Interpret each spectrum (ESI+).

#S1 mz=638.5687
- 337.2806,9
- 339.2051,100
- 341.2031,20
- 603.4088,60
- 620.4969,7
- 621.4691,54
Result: Tentative composition C39H76NO5+. This scan alone may not settle the call. Much of the strong signal is not assigned to this ion. It comes off at 23.2 min.

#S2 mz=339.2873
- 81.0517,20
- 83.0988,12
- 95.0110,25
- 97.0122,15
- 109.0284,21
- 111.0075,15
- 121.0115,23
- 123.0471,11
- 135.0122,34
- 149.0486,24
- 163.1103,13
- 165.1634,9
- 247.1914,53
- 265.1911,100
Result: Tentative composition C21H39O3+. This scan alone may not settle the call. Much of the strong signal is not assigned to this ion. It comes off at 23.2 min.

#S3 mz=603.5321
- 95.0850,33 C7H11+
- 97.1006,14 C7H13+
- 109.1008,25 C8H13+
- 121.1008,16 C9H13+
- 123.1165,12 C9H15+
- 135.1165,17 C10H15+
- 149.1320,10 C11H17+
- 236.2368,36
- 237.2402,15
- 247.2414,8 C18H31+
- 254.2472,8
- 263.2360,12 C18H31O+
- 265.2522,15 C18H33O+
- 603.5334,100 C39H71O4+ (precursor)
Result: Ion formula C39H71O4+; adduct and structure open. It comes off at 23.3 min.

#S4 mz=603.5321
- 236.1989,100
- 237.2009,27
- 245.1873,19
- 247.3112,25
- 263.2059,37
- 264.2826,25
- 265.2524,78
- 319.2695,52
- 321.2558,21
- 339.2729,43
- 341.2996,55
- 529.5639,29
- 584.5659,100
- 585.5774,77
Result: Ion formula C39H71O4+; adduct and structure open. This scan alone may not settle the call. Much of the strong signal is not assigned to this ion. It comes off at 23.3 min.

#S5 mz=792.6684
- 252.2680,12 C17H34N+
- 264.2679,100 C18H34N+
- 282.2783,12 C18H36NO+
- 612.6061,3
- 614.6225,5 C42H80NO+
Result: Probably HexCer 42:2;O2, C48H91NO8, as [M+H-H2O]+. It comes off at 23.3 min.

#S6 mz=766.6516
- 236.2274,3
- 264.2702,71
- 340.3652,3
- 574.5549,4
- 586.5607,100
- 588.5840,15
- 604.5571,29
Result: Tentative composition C46H88NO7+. It comes off at 23.3 min.

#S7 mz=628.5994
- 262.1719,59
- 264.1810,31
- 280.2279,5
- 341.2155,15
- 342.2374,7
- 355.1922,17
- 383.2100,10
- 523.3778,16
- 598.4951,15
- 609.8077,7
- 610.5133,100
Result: Ion formula C42H78NO2+; adduct and structure open. This scan alone may not settle the call. Much of the strong signal is not assigned to this ion. It comes off at 23.5 min.

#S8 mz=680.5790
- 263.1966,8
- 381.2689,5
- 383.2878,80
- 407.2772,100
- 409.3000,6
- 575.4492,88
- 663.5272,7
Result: Tentative composition C41H78NO6+. Much of the strong signal is not assigned to this ion. It comes off at 23.8 min.

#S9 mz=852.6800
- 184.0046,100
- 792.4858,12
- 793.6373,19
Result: Tentative composition C50H95NO7P+. This scan alone may not settle the call. It comes off at 23.9 min.

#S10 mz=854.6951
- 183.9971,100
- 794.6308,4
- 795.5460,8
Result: Tentative composition C50H97NO7P+. This scan alone may not settle the call. Much of the strong signal is not assigned to this ion. It comes off at 23.9 min.

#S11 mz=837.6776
- 146.9815,11 C2H5NaO4P+
- 654.6144,100
- 778.6069,50 C44H86NNaO6P+ (loss of C3H9N)
- 837.6790,5 C47H95N2NaO6P+ (precursor)
Result: Probably SM 42:1;O2, C47H95N2O6P, as [M+Na]+. It comes off at 23.9 min.

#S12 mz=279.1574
- 149.0229,100 C8H5O3+
Result: C16H23O4+; most likely C16H22O4 as [M+H]+. No structure assigned. It comes off at 24.0 min.
Chance of each structure for C16H22O4 [M+H]+: Dibutyl phthalate, CCCCOC(=O)c1ccccc1C(=O)OCCCC (27%) | Diisobutyl phthalate, CC(C)COC(=O)c1ccccc1C(=O)OCC(C)C (7%) | Octyl hydrogen phthalate, CCCCCCCCOC(=O)c1ccccc1C(=O)O (6%) | not listed (60%)

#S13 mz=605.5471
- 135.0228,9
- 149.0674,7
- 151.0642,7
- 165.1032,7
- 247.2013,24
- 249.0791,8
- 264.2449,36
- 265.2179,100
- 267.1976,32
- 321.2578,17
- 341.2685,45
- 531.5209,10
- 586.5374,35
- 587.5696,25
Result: Ion formula C39H73O4+; adduct and structure open. This scan alone may not settle the call. It comes off at 24.1 min.

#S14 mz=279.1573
- 149.0230,100 C8H5O3+
Result: C16H23O4+; most likely C16H22O4 as [M+H]+. No structure assigned. It comes off at 24.1 min.
Chance of each structure for C16H22O4 [M+H]+: Dibutyl phthalate, CCCCOC(=O)c1ccccc1C(=O)OCCCC (29%) | Diisobutyl phthalate, CC(C)COC(=O)c1ccccc1C(=O)OCC(C)C (8%) | Octyl hydrogen phthalate, CCCCCCCCOC(=O)c1ccccc1C(=O)O (7%) | not listed (56%)

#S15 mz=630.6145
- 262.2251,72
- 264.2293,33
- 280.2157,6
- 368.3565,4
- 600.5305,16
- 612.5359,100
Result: Likely inorganic or metal-containing ion. It comes off at 24.4 min.

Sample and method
Organism or sample type: Homo sapiens
MS platform: LTQ Velos ETD
Preparation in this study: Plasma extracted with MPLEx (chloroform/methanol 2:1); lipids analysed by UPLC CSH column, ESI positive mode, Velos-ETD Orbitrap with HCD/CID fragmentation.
Sample: method: LC-MS/MS lipidomics, positive mode; clinical group: undiagnosed disease network participant (proband or relative); material: blood plasma
Title: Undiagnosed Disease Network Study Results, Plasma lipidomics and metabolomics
